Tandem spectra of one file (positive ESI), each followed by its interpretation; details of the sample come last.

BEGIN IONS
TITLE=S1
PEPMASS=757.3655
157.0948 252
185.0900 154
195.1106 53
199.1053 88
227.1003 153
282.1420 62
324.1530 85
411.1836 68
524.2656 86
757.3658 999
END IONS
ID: C32H53N8O13+; most likely C32H52N8O13 as [M+H]+. No structure assigned. Confidence 0.80. Observed at 2.3 min.

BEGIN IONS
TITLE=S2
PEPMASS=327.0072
98.9827 999
116.9947 187
123.0821 98
128.0650 92
174.9913 279 C8H5ClNaO+
176.9983 95
185.1634 245
194.9905 98
229.1576 112
244.1304 317
END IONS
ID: [M+Na]+ of C15H10Cl2N2O; best candidate, uncertain: Delorazepam, O=C1CN=C(c2ccccc2Cl)c2cc(Cl)ccc2N1. Class: Organic phosphoric acids and derivatives. Confidence 0.57. Observed at 3.8 min.
Candidates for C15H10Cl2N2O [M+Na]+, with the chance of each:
Delorazepam, O=C1CN=C(c2ccccc2Cl)c2cc(Cl)ccc2N1, p=0.57
other, p=0.43

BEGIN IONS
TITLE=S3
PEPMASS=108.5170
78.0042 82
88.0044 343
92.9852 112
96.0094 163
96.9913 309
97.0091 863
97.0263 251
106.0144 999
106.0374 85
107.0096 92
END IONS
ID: No confident formula. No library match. Observed at 6.3 min.

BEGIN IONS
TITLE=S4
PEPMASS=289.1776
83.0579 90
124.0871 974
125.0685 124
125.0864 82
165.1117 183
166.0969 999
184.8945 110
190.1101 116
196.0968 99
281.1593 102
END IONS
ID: No confident formula. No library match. Observed at 10.0 min.

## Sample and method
Organism listed for the study: Escherichia coli
Instrument: maXis 4G
Sample: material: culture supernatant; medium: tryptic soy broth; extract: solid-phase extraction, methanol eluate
Study: AMG Bloom Attack
Accession: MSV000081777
